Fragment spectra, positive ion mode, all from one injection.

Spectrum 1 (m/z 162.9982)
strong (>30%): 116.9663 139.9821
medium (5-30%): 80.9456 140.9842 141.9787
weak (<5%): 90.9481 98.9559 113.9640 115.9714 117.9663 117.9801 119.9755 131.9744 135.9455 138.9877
Likely inorganic or metal-containing ion. (p = 0.80). Elutes at 698 s.

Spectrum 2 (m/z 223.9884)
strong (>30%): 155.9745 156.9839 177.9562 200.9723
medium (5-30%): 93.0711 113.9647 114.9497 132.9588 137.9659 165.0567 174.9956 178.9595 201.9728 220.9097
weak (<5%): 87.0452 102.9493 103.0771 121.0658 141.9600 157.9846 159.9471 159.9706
Likely inorganic or metal-containing ion. (p = 0.80). Elutes at 698 s.

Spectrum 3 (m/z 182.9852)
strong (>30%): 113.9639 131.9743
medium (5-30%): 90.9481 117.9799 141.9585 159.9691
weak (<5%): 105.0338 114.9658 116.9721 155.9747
Likely inorganic or metal-containing ion. (p = 0.80). Elutes at 699 s.

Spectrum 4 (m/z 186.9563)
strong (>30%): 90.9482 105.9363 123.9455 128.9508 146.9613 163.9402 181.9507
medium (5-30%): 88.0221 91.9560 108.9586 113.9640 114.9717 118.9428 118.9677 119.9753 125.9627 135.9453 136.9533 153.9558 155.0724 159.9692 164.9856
Likely inorganic or metal-containing ion. (p = 0.80). Elutes at 699 s.

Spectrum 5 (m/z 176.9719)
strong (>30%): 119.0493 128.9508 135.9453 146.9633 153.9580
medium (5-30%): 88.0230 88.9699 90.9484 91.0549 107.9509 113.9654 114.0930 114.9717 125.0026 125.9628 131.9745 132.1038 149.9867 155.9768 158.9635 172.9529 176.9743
Likely inorganic or metal-containing ion. (p = 0.80). Elutes at 699 s.

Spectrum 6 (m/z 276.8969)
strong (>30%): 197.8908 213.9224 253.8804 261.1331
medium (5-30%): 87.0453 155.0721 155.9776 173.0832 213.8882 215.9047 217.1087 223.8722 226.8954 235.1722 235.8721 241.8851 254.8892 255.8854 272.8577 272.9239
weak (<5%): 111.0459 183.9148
Likely inorganic or metal-containing ion. (p = 0.80). Elutes at 699 s.

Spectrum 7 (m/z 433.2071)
strong (>30%): 155.0702 433.2066 [precursor]
medium (5-30%): 83.0497 [C5H7O+] 111.0443 [C6H7O2+] 156.0736 173.0807 [C8H13O4+] 217.1068 [C10H17O5+] 389.1796 [C18H29O9+ loss of C2H4O]
weak (<5%): 101.0601 127.0755 [C7H11O2+] 129.0547 [C6H9O3+] 174.0842 261.1329
[M+H]+ of C20H32O10; best candidate, uncertain: 1,4,7,14,17,20-hexaoxacyclohexacosane-8,13,21,26-tetrone, O=C1CCCCC(=O)OCCOCCOC(=O)CCCCC(=O)OCCOCCO1. (p = 0.67). Elutes at 700 s.
Ranked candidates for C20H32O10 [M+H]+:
  1,4,7,14,17,20-hexaoxacyclohexacosane-8,13,21,26-tetrone, O=C1CCCCC(=O)OCCOCCOC(=O)CCCCC(=O)OCCOCCO1 (67%)
  none of these (33%)

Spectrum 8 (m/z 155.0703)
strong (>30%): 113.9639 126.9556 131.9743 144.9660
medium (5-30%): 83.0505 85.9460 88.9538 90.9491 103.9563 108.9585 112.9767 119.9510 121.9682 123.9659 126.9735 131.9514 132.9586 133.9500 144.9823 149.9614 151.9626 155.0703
Tentative composition C8H11O3+. Possibly formed in the source. Some main peaks are unassigned, so the spectrum may be mixed. Elutes at 700 s.

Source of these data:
Source: Homo sapiens
MS platform: Q Exactive
Preparation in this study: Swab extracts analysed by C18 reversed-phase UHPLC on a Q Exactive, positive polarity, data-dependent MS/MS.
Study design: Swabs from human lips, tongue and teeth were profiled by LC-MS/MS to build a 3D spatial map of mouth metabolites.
Material: mouth swab
Method: C18 RP-UHPLC, Q Exactive, positive mode
Title: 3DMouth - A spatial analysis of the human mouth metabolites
Tags: Human, Swab, Mouth, Teeth
MassIVE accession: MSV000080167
